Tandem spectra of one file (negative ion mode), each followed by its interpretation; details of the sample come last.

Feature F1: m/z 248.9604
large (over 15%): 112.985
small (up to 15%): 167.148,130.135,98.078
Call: Reads as inorganic or metal-containing ion. RT = 8.0 min Collision energy 30.

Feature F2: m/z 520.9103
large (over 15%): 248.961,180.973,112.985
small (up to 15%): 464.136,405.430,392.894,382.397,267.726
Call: Reads as inorganic or metal-containing ion. RT = 8.0 min Collision energy 30.

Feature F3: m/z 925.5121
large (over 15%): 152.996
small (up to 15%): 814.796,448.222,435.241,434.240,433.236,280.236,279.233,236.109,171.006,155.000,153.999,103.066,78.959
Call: DLCL 36:4, CCCCCC=CC=CCCCCCCCCC(=O)OCC(O)COP(=O)(O)OCC(O)COP(=O)(O)OCC(O)COC(=O)CCCCCCCCC=CC=CCCCCC or a close isomer (C45H82O15P2, [M-H]-). What was isolated is the M+2 isotope of that ion. RT = 8.0 min Collision energy 30.

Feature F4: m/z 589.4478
large (over 15%): 589.445 [precursor],493.335,311.222 [C18H31O4-],309.207 [C18H29O4-],295.228 [C18H31O3-],293.213 [C18H29O3-],291.197 [C18H27O3-],283.264 [C18H35O2-],279.233 [C18H31O2-],277.123 [C19H17O2-],248.961,180.973,146.082,112.985
Call: Best ion formula, uncertain: C36H61O6-. The spectrum may be mixed. RT = 8.0 min Collision energy 30.

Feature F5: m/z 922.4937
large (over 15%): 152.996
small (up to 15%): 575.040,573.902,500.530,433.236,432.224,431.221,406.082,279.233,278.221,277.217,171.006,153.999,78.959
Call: [M-H]- of C45H80O15P2; a weak lead is CCCCCC=CCC=CCC=CCC=CCCCC(=O)OCC(O)COP(=O)(O)OCC(O)COP(=O)(O)OCC(O)COC(=O)CCCCCC=CCCCCCCCC or something close to it. What was isolated is the M+1 isotope of that ion. RT = 8.0 min Collision energy 30.

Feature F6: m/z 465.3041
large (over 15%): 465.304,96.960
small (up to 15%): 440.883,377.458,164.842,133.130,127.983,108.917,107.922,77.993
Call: Tentatively cholesterol sulfate, CC(C)CCCC(C)C1CCC2C3CC=C4CC(OS(=O)(=O)O)CCC4(C)C3CCC12C (C27H46O4S, [M-H]-). RT = 8.0 min Collision energy 30.

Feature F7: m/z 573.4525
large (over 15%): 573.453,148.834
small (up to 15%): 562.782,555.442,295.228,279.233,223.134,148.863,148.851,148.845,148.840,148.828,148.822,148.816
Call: Composition C36H61O5-; not identified further. A better scan would help confirm this. RT = 8.0 min Collision energy 30.

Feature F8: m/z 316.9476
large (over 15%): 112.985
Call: Reads as inorganic or metal-containing ion. A better scan would help confirm this. RT = 8.0 min Collision energy 30.

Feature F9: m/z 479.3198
large (over 15%): 479.320 [precursor]
small (up to 15%): 409.169,285.057,229.835,205.185,189.190,152.031,149.854,96.960 [HO4S-]
Call: Likely CC(C)C(C)CCC(C)C1CCC2C3CC=C4CC(OS(=O)(=O)O)CCC4(C)C3CCC12C or a close isomer (C28H48O4S, [M-H]-). Likely class: Steroids and steroid derivatives. RT = 8.0 min Collision energy 30.
Candidates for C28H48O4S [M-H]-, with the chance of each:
CC(C)C(C)CCC(C)C1CCC2C3CC=C4CC(OS(=O)(=O)O)CCC4(C)C3CCC12C (20%)
CC(C)CCCC(C)C1CCC2C1(C)CCC1C3(C)CCC(OS(=O)(=O)O)CC3=CCC12C (7%)
C=C(CCC(C)C1CCC2C3CCC4CC(OS(=O)(=O)O)CCC4(C)C3CCC12C)C(C)C (5%)
CC1CCC2(C)C(=CCC3C2CCC2(C)C(C(C)CCC(OS(=O)(=O)O)C(C)C)CCC32)C1 (4%)
none of these (64%)

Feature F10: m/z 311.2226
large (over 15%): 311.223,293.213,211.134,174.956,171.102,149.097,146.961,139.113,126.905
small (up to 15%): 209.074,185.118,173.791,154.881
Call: Best ion formula, uncertain: C18H31O4-. RT = 8.0 min Collision energy 30.

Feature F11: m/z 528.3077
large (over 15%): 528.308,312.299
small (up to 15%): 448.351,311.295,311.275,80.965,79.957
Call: Best ion formula, uncertain: C28H47O7S-. What was isolated is the M+1 isotope of that ion. RT = 8.0 min Collision energy 30.

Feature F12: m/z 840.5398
large (over 15%): 293.212 [C18H29O3-],279.233 [C18H31O2-]
small (up to 15%): 836.235,780.515 [C43H75NO9P- (C2H4O2 lost)],704.530,617.533,429.668,399.929,307.227 [C19H31O3-],248.270,204.823,158.141,127.051,107.906
Call: Likely the lipid PC 36:5;O (C44H78NO9P, [M+HCOO]-). RT = 8.0 min Collision energy 30.

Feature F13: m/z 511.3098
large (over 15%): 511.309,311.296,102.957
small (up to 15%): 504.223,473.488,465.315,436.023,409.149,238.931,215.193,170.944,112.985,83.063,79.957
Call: Composition C28H47O6S-; not identified further. Another ion of the same compound would help confirm this. RT = 8.0 min Collision energy 30.

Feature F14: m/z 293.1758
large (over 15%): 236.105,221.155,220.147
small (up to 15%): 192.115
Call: Candidate ion formulas, none certain: C17H25O4- (score 0.90, explains 100%). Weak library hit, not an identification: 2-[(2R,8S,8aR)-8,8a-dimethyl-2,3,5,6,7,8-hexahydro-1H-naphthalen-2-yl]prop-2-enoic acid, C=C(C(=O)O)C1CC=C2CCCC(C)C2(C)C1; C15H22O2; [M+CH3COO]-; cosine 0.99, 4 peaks. RT = 8.0 min Collision energy 30.

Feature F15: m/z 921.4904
large (over 15%): 152.996 [C3H6O5P-]
small (up to 15%): 828.950,613.148,566.940,433.236,431.220,409.430,279.233 [C18H31O2-],277.218 [C18H29O2-],171.006 [C3H8O6P-],78.959 [O3P-]
Call: [M-H]- of C45H80O15P2; a weak lead is CCC=CC=CC=CCCCCCCCCCC(=O)OCC(O)COP(=O)(O)OCC(O)COP(=O)(O)OCC(O)COC(=O)CCCCCCCCC=CC=CCCCCC or something close to it. Likely class: Glycerophospholipids. RT = 8.0 min Collision energy 30.
Candidates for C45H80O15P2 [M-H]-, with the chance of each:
CCC=CC=CC=CCCCCCCCCCC(=O)OCC(O)COP(=O)(O)OCC(O)COP(=O)(O)OCC(O)COC(=O)CCCCCCCCC=CC=CCCCCC (42%)
none of these (58%)

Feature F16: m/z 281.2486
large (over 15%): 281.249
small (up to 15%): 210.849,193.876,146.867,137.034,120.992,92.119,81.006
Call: Best ion formula, uncertain: C18H33O2-. May be an in-source fragment. RT = 8.0 min Collision energy 30.

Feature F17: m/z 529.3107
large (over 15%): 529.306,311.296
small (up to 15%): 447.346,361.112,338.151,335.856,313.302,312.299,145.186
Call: Best ion formula, uncertain: C28H47O7S-. What was isolated is the M+2 isotope of that ion. RT = 8.0 min Collision energy 30.

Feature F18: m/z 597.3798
large (over 15%): 597.380 [precursor],588.147,404.722,390.191,366.802,329.103 [C18H17O6-],287.092 [C16H15O5-],286.084 [C16H14O5-•],273.077 [C15H13O5-],242.042 [C10H10O7-•],195.030 [C9H7O5-],179.034 [C9H7O4-],178.027 [C9H6O4-•],151.040 [C8H7O3-]
Call: Best ion formula, uncertain: C36H53O7-. A better scan would help confirm this. RT = 8.0 min Collision energy 30.

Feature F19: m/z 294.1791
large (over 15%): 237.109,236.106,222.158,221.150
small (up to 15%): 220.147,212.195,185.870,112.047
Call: Composition C17H25O4-; not identified further. What was isolated is the M+1 isotope of that ion. RT = 8.0 min Collision energy 30.

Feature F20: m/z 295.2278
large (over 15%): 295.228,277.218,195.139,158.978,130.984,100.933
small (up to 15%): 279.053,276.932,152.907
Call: Composition C18H31O3-; not identified further. May be an in-source fragment. RT = 8.0 min Collision energy 30.

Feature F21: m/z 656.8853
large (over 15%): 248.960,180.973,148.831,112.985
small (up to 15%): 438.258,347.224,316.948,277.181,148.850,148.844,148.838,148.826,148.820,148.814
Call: Reads as inorganic or metal-containing ion. RT = 8.0 min Collision energy 30.

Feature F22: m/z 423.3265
large (over 15%): 423.327 [precursor],205.160 [C14H21O-]
small (up to 15%): 105.930
Call: Ion C29H43O2-, likely [M-H]- of C29H44O2; structure open. A better scan would help confirm this. RT = 8.0 min Collision energy 30.
Candidates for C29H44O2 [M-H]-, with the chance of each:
Antioxidant 702, CC(C)(C)c1cc(Cc2cc(C(C)(C)C)c(O)c(C(C)(C)C)c2)cc(C(C)(C)C)c1O (30%)
CC(C)(C)CC(C)(C)c1ccc(O)c(Cc2cc(C(C)(C)CC(C)(C)C)ccc2O)c1 (4%)
CC(C)(C)c1cc(Cc2cc(C(C)(C)C)cc(C(C)(C)C)c2O)c(O)c(C(C)(C)C)c1 (4%)
none of these (62%)

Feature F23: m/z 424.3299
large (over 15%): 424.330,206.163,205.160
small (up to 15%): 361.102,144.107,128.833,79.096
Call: Composition C29H43O2-; not identified further. What was isolated is the M+1 isotope of that ion. RT = 8.0 min Collision energy 30.

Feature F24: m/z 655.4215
large (over 15%): 655.423 [precursor],603.042,437.254 [C24H37O7-],409.656,395.241,347.223 [C21H31O4-],277.181 [C17H25O3-],258.759,258.212,205.160 [C14H21O-],87.123,76.038
small (up to 15%): 246.299
Call: Tentatively CC(C)(C)c1cc(CCC(=O)OCC(CO)(CO)COC(=O)CCc2cc(C(C)(C)C)c(O)c(C(C)(C)C)c2)cc(C(C)(C)C)c1O (C39H60O8, [M-H]-). A better scan would help confirm this. RT = 8.0 min Collision energy 30.
Candidates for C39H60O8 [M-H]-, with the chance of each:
CC(C)(C)c1cc(CCC(=O)OCC(CO)(CO)COC(=O)CCc2cc(C(C)(C)C)c(O)c(C(C)(C)C)c2)cc(C(C)(C)C)c1O (60%)
none of these (40%)

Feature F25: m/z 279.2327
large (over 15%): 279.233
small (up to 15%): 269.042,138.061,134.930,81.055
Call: Best ion formula, uncertain: C18H31O2-. May be an in-source fragment. RT = 8.0 min Collision energy 30.

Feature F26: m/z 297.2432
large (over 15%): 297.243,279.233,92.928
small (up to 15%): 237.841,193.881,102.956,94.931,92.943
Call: Best ion formula, uncertain: C18H33O3-. RT = 8.0 min Collision energy 30.

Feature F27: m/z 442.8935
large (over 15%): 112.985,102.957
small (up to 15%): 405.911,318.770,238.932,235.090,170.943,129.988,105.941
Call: Reads as inorganic or metal-containing ion. RT = 8.0 min Collision energy 30.

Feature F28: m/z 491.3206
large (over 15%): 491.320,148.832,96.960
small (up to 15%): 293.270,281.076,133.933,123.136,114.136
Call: Ion C29H47O4S-, likely [M-H]- of C29H48O4S; structure open. RT = 8.1 min Collision energy 30.

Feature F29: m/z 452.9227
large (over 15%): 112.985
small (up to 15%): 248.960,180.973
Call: Reads as inorganic or metal-containing ion. RT = 8.1 min Collision energy 30.

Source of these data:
Species: Helicoverpa armigera
Mass spectrometer: Thermo Fusion Tribrid Orbitrap
Treatment: artificial diet (control)
Material: whole larvae
Method: negative mode
Time: early response (0.5-6 h)
Medium: artificial diet
Sample: sample source: Early
Dataset: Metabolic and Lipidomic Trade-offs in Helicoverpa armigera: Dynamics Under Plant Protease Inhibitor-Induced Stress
